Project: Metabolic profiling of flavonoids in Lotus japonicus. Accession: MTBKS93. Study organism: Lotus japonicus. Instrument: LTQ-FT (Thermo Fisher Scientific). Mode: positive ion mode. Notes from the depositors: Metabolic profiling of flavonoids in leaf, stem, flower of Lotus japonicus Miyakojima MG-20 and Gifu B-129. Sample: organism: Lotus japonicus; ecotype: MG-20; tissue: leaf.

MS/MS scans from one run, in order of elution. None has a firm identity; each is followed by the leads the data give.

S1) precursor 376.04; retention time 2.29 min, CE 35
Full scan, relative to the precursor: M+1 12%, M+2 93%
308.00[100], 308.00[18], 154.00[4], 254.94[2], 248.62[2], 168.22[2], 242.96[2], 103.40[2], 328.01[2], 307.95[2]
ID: Prochloraz, CCCN(CCOc1c(Cl)cc(Cl)cc1Cl)C(=O)n1ccnc1; C15H16Cl3N3O2, [M+H]+. No standard was run. This scan alone may not settle the call. Confidence 0.91.
Structure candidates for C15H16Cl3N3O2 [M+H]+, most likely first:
- 91% Prochloraz, CCCN(CCOc1c(Cl)cc(Cl)cc1Cl)C(=O)n1ccnc1
- 9% other

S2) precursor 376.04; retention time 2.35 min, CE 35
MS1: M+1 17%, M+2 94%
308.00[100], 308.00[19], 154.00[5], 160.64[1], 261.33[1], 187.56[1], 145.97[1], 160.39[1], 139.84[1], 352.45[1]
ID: Prochloraz, CCCN(CCOc1c(Cl)cc(Cl)cc1Cl)C(=O)n1ccnc1; C15H16Cl3N3O2, [M+H]+. No standard was run. This scan alone may not settle the call. Confidence 0.91.
Structure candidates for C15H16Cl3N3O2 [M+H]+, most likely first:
- 91% Prochloraz, CCCN(CCOc1c(Cl)cc(Cl)cc1Cl)C(=O)n1ccnc1
- 9% other

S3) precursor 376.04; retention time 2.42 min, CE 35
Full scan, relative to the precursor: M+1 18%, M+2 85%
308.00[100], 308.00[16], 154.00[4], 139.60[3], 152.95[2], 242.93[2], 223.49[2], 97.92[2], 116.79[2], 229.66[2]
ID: Prochloraz, CCCN(CCOc1c(Cl)cc(Cl)cc1Cl)C(=O)n1ccnc1; C15H16Cl3N3O2, [M+H]+. No standard was run. This scan alone may not settle the call. Confidence 0.91.
Structure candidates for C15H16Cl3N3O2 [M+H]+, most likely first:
- 91% Prochloraz, CCCN(CCOc1c(Cl)cc(Cl)cc1Cl)C(=O)n1ccnc1
- 9% other

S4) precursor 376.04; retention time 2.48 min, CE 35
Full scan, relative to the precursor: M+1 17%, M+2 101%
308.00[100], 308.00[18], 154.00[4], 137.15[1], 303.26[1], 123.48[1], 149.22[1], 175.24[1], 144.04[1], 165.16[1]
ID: Prochloraz, CCCN(CCOc1c(Cl)cc(Cl)cc1Cl)C(=O)n1ccnc1; C15H16Cl3N3O2, [M+H]+. No standard was run. This scan alone may not settle the call. Confidence 0.91.
Structure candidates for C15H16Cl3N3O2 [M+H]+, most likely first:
- 91% Prochloraz, CCCN(CCOc1c(Cl)cc(Cl)cc1Cl)C(=O)n1ccnc1
- 9% other

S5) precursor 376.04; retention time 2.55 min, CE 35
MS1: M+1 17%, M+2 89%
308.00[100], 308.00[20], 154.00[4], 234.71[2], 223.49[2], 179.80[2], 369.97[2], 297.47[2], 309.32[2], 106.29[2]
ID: Prochloraz, CCCN(CCOc1c(Cl)cc(Cl)cc1Cl)C(=O)n1ccnc1; C15H16Cl3N3O2, [M+H]+. No standard was run. This scan alone may not settle the call. Confidence 0.91.
Structure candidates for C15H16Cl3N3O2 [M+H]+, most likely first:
- 91% Prochloraz, CCCN(CCOc1c(Cl)cc(Cl)cc1Cl)C(=O)n1ccnc1
- 9% other

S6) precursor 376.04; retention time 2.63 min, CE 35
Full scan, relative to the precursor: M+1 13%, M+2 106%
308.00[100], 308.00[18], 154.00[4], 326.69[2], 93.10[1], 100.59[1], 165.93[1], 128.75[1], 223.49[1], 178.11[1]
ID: Prochloraz, CCCN(CCOc1c(Cl)cc(Cl)cc1Cl)C(=O)n1ccnc1; C15H16Cl3N3O2, [M+H]+. No standard was run. This scan alone may not settle the call. Confidence 0.91.
Structure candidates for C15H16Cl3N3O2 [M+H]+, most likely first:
- 91% Prochloraz, CCCN(CCOc1c(Cl)cc(Cl)cc1Cl)C(=O)n1ccnc1
- 9% other

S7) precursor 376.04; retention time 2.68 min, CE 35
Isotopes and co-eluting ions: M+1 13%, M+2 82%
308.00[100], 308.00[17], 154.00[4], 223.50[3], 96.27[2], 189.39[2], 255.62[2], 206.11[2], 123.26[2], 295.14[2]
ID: Prochloraz, CCCN(CCOc1c(Cl)cc(Cl)cc1Cl)C(=O)n1ccnc1; C15H16Cl3N3O2, [M+H]+. No standard was run. This scan alone may not settle the call. Confidence 0.91.
Structure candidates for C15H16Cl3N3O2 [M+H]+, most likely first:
- 91% Prochloraz, CCCN(CCOc1c(Cl)cc(Cl)cc1Cl)C(=O)n1ccnc1
- 9% other

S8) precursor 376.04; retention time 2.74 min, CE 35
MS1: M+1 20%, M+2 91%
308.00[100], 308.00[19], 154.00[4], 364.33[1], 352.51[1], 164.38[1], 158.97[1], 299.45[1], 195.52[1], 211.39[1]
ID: Prochloraz, CCCN(CCOc1c(Cl)cc(Cl)cc1Cl)C(=O)n1ccnc1; C15H16Cl3N3O2, [M+H]+. No standard was run. This scan alone may not settle the call. Confidence 0.91.
Structure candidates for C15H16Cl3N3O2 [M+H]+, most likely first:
- 91% Prochloraz, CCCN(CCOc1c(Cl)cc(Cl)cc1Cl)C(=O)n1ccnc1
- 9% other

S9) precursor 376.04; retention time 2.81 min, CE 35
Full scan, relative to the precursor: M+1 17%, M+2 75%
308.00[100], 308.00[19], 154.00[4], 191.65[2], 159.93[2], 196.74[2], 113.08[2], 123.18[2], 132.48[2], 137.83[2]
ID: Prochloraz, CCCN(CCOc1c(Cl)cc(Cl)cc1Cl)C(=O)n1ccnc1; C15H16Cl3N3O2, [M+H]+. No standard was run. This scan alone may not settle the call. Confidence 0.91.
Structure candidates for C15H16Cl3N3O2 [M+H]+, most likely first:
- 91% Prochloraz, CCCN(CCOc1c(Cl)cc(Cl)cc1Cl)C(=O)n1ccnc1
- 9% other

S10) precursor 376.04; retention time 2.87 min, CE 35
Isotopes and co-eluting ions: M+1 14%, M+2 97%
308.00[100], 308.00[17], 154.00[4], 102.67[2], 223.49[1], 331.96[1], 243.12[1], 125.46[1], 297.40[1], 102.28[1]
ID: Prochloraz, CCCN(CCOc1c(Cl)cc(Cl)cc1Cl)C(=O)n1ccnc1; C15H16Cl3N3O2, [M+H]+. No standard was run. This scan alone may not settle the call. Confidence 0.91.
Structure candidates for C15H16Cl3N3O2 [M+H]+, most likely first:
- 91% Prochloraz, CCCN(CCOc1c(Cl)cc(Cl)cc1Cl)C(=O)n1ccnc1
- 9% other

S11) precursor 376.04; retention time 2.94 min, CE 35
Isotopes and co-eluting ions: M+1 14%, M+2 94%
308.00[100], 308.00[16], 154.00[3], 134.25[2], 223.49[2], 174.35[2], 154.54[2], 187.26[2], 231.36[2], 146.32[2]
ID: Prochloraz, CCCN(CCOc1c(Cl)cc(Cl)cc1Cl)C(=O)n1ccnc1; C15H16Cl3N3O2, [M+H]+. No standard was run. This scan alone may not settle the call. Confidence 0.91.
Structure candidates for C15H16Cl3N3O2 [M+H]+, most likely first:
- 91% Prochloraz, CCCN(CCOc1c(Cl)cc(Cl)cc1Cl)C(=O)n1ccnc1
- 9% other

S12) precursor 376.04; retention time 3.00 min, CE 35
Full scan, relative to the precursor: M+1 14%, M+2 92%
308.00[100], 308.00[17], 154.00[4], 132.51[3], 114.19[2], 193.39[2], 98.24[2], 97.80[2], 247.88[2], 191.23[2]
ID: Prochloraz, CCCN(CCOc1c(Cl)cc(Cl)cc1Cl)C(=O)n1ccnc1; C15H16Cl3N3O2, [M+H]+. No standard was run. This scan alone may not settle the call. Confidence 0.91.
Structure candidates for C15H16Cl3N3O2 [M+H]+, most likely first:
- 91% Prochloraz, CCCN(CCOc1c(Cl)cc(Cl)cc1Cl)C(=O)n1ccnc1
- 9% other

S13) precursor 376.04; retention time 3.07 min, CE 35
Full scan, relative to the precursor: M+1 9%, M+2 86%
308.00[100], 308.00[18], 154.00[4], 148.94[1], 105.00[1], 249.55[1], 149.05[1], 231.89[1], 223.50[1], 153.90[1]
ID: Prochloraz, CCCN(CCOc1c(Cl)cc(Cl)cc1Cl)C(=O)n1ccnc1; C15H16Cl3N3O2, [M+H]+. No standard was run. This scan alone may not settle the call. Confidence 0.91.
Structure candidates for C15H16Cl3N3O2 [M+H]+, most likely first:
- 91% Prochloraz, CCCN(CCOc1c(Cl)cc(Cl)cc1Cl)C(=O)n1ccnc1
- 9% other

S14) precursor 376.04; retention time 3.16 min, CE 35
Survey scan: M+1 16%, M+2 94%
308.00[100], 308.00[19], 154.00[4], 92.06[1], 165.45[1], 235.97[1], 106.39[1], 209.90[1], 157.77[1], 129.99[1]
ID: Prochloraz, CCCN(CCOc1c(Cl)cc(Cl)cc1Cl)C(=O)n1ccnc1; C15H16Cl3N3O2, [M+H]+. No standard was run. This scan alone may not settle the call. Confidence 0.91.
Structure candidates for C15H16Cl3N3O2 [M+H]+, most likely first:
- 91% Prochloraz, CCCN(CCOc1c(Cl)cc(Cl)cc1Cl)C(=O)n1ccnc1
- 9% other

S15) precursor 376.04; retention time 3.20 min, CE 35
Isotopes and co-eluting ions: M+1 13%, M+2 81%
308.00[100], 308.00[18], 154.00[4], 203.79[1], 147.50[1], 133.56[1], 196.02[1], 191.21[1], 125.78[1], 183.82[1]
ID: Prochloraz, CCCN(CCOc1c(Cl)cc(Cl)cc1Cl)C(=O)n1ccnc1; C15H16Cl3N3O2, [M+H]+. No standard was run. This scan alone may not settle the call. Confidence 0.91.
Structure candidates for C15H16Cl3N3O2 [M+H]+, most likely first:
- 91% Prochloraz, CCCN(CCOc1c(Cl)cc(Cl)cc1Cl)C(=O)n1ccnc1
- 9% other

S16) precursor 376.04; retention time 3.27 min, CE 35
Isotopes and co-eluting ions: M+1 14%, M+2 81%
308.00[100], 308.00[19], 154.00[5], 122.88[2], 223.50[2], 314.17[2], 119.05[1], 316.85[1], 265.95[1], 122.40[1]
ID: Prochloraz, CCCN(CCOc1c(Cl)cc(Cl)cc1Cl)C(=O)n1ccnc1; C15H16Cl3N3O2, [M+H]+. No standard was run. This scan alone may not settle the call. Confidence 0.91.
Structure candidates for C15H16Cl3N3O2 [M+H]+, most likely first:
- 91% Prochloraz, CCCN(CCOc1c(Cl)cc(Cl)cc1Cl)C(=O)n1ccnc1
- 9% other

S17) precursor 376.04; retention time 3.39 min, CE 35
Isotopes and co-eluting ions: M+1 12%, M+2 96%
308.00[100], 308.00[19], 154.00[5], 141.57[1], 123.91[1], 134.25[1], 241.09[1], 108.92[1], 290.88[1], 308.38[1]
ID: Prochloraz, CCCN(CCOc1c(Cl)cc(Cl)cc1Cl)C(=O)n1ccnc1; C15H16Cl3N3O2, [M+H]+. No standard was run. This scan alone may not settle the call. Confidence 0.91.
Structure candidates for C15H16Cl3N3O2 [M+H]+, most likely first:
- 91% Prochloraz, CCCN(CCOc1c(Cl)cc(Cl)cc1Cl)C(=O)n1ccnc1
- 9% other

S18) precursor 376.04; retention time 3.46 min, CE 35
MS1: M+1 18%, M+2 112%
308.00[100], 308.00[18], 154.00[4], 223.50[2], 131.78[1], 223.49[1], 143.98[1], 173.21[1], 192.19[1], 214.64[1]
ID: Prochloraz, CCCN(CCOc1c(Cl)cc(Cl)cc1Cl)C(=O)n1ccnc1; C15H16Cl3N3O2, [M+H]+. No standard was run. This scan alone may not settle the call. Confidence 0.91.
Structure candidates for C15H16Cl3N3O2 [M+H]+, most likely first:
- 91% Prochloraz, CCCN(CCOc1c(Cl)cc(Cl)cc1Cl)C(=O)n1ccnc1
- 9% other

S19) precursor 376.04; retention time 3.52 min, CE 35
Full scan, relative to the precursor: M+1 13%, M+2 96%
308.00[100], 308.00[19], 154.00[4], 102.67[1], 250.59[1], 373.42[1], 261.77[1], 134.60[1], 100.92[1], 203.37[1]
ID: Prochloraz, CCCN(CCOc1c(Cl)cc(Cl)cc1Cl)C(=O)n1ccnc1; C15H16Cl3N3O2, [M+H]+. No standard was run. This scan alone may not settle the call. Confidence 0.91.
Structure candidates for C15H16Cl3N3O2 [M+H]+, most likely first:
- 91% Prochloraz, CCCN(CCOc1c(Cl)cc(Cl)cc1Cl)C(=O)n1ccnc1
- 9% other

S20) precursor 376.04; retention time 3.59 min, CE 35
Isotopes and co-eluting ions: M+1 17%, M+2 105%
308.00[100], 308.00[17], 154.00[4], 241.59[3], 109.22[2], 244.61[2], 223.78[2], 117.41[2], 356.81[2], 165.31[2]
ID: Prochloraz, CCCN(CCOc1c(Cl)cc(Cl)cc1Cl)C(=O)n1ccnc1; C15H16Cl3N3O2, [M+H]+. No standard was run. This scan alone may not settle the call. Confidence 0.91.
Structure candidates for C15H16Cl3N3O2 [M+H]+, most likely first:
- 91% Prochloraz, CCCN(CCOc1c(Cl)cc(Cl)cc1Cl)C(=O)n1ccnc1
- 9% other

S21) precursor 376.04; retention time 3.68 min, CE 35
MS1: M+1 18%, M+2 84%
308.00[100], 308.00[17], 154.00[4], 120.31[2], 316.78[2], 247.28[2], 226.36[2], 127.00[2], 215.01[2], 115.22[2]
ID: Prochloraz, CCCN(CCOc1c(Cl)cc(Cl)cc1Cl)C(=O)n1ccnc1; C15H16Cl3N3O2, [M+H]+. No standard was run. This scan alone may not settle the call. Confidence 0.91.
Structure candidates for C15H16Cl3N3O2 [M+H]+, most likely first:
- 91% Prochloraz, CCCN(CCOc1c(Cl)cc(Cl)cc1Cl)C(=O)n1ccnc1
- 9% other

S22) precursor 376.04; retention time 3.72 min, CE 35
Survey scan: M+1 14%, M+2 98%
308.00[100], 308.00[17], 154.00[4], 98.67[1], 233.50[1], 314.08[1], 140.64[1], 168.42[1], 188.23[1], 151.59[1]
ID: Prochloraz, CCCN(CCOc1c(Cl)cc(Cl)cc1Cl)C(=O)n1ccnc1; C15H16Cl3N3O2, [M+H]+. No standard was run. This scan alone may not settle the call. Confidence 0.91.
Structure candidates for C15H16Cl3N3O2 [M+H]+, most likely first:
- 91% Prochloraz, CCCN(CCOc1c(Cl)cc(Cl)cc1Cl)C(=O)n1ccnc1
- 9% other

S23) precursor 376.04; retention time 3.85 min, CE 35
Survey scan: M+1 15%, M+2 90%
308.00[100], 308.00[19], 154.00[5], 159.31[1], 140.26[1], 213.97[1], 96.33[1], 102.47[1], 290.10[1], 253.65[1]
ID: Prochloraz, CCCN(CCOc1c(Cl)cc(Cl)cc1Cl)C(=O)n1ccnc1; C15H16Cl3N3O2, [M+H]+. No standard was run. This scan alone may not settle the call. Confidence 0.91.
Structure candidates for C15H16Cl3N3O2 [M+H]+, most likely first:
- 91% Prochloraz, CCCN(CCOc1c(Cl)cc(Cl)cc1Cl)C(=O)n1ccnc1
- 9% other

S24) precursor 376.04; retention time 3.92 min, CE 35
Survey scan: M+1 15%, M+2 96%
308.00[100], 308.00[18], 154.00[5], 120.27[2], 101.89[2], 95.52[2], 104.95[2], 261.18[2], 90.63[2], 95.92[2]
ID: Prochloraz, CCCN(CCOc1c(Cl)cc(Cl)cc1Cl)C(=O)n1ccnc1; C15H16Cl3N3O2, [M+H]+. No standard was run. This scan alone may not settle the call. Confidence 0.91.
Structure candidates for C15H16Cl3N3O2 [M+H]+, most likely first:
- 91% Prochloraz, CCCN(CCOc1c(Cl)cc(Cl)cc1Cl)C(=O)n1ccnc1
- 9% other

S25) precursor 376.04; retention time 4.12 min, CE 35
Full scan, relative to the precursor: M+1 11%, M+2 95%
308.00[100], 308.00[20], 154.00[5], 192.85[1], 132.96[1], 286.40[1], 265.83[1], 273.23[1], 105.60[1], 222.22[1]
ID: Prochloraz, CCCN(CCOc1c(Cl)cc(Cl)cc1Cl)C(=O)n1ccnc1; C15H16Cl3N3O2, [M+H]+. No standard was run. This scan alone may not settle the call. Confidence 0.91.
Structure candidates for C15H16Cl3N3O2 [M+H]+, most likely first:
- 91% Prochloraz, CCCN(CCOc1c(Cl)cc(Cl)cc1Cl)C(=O)n1ccnc1
- 9% other

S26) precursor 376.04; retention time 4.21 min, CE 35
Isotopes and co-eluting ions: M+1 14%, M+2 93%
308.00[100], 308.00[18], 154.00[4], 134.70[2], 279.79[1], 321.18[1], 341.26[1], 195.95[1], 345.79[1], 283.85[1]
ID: Prochloraz, CCCN(CCOc1c(Cl)cc(Cl)cc1Cl)C(=O)n1ccnc1; C15H16Cl3N3O2, [M+H]+. No standard was run. This scan alone may not settle the call. Confidence 0.91.
Structure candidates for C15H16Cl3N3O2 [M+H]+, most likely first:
- 91% Prochloraz, CCCN(CCOc1c(Cl)cc(Cl)cc1Cl)C(=O)n1ccnc1
- 9% other

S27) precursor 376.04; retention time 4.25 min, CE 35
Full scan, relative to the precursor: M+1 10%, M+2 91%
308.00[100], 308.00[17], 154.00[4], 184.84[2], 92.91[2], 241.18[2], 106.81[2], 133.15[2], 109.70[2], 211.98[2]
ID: Prochloraz, CCCN(CCOc1c(Cl)cc(Cl)cc1Cl)C(=O)n1ccnc1; C15H16Cl3N3O2, [M+H]+. No standard was run. This scan alone may not settle the call. Confidence 0.91.
Structure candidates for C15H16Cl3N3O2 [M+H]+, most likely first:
- 91% Prochloraz, CCCN(CCOc1c(Cl)cc(Cl)cc1Cl)C(=O)n1ccnc1
- 9% other

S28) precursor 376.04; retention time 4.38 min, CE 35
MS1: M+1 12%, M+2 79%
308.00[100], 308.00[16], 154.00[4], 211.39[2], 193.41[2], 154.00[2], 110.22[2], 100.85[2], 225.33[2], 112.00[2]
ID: Prochloraz, CCCN(CCOc1c(Cl)cc(Cl)cc1Cl)C(=O)n1ccnc1; C15H16Cl3N3O2, [M+H]+. No standard was run. This scan alone may not settle the call. Confidence 0.91.
Structure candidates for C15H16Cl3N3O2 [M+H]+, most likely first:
- 91% Prochloraz, CCCN(CCOc1c(Cl)cc(Cl)cc1Cl)C(=O)n1ccnc1
- 9% other

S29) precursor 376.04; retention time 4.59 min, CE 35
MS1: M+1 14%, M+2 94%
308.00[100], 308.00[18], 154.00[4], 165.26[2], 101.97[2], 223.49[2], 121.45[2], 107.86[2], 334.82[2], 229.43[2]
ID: Prochloraz, CCCN(CCOc1c(Cl)cc(Cl)cc1Cl)C(=O)n1ccnc1; C15H16Cl3N3O2, [M+H]+. No standard was run. This scan alone may not settle the call. Confidence 0.91.
Structure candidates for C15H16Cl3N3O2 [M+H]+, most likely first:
- 91% Prochloraz, CCCN(CCOc1c(Cl)cc(Cl)cc1Cl)C(=O)n1ccnc1
- 9% other

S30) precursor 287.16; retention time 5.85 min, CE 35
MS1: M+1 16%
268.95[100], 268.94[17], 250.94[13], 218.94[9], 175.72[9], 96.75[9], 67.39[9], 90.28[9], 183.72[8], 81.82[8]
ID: Tentative composition C18H23O3+. The call may need more than this one scan.

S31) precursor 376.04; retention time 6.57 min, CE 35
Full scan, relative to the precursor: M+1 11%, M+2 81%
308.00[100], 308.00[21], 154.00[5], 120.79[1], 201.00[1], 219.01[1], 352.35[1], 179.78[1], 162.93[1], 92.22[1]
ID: Tentative composition C15H17Cl3N3O2+. The call may need more than this one scan. Confidence 0.52.
Structure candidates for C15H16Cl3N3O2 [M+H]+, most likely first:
- 33% Prochloraz, CCCN(CCOc1c(Cl)cc(Cl)cc1Cl)C(=O)n1ccnc1
- 67% other

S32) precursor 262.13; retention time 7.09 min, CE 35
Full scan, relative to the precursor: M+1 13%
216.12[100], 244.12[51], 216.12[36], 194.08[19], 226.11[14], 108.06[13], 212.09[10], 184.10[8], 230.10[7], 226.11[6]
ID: Tentative composition C11H20NO6+. The call may need more than this one scan. Confidence 0.79.
Structure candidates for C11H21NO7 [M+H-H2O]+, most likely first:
- 7% N-(1-Deoxy-1-fructosyl)valine, CC(C)C(NCC1(O)OC(CO)C(O)C1O)C(=O)O
- 4% CC(C)C(NCC(=O)C(O)C(O)C(O)CO)C(=O)O
- 89% other

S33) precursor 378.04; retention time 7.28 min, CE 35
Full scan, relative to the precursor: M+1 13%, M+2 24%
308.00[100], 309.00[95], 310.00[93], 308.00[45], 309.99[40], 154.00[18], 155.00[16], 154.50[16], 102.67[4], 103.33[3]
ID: Tentative composition C15H17Cl3N3O2+. The selected precursor is its M+2 isotope peak.

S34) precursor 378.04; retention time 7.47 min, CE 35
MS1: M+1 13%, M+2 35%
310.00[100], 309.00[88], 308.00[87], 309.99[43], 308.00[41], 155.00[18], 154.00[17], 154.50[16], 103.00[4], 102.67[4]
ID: Ion formula C15H17Cl3N3O2+; adduct and structure open. The selected precursor is its M+2 isotope peak.
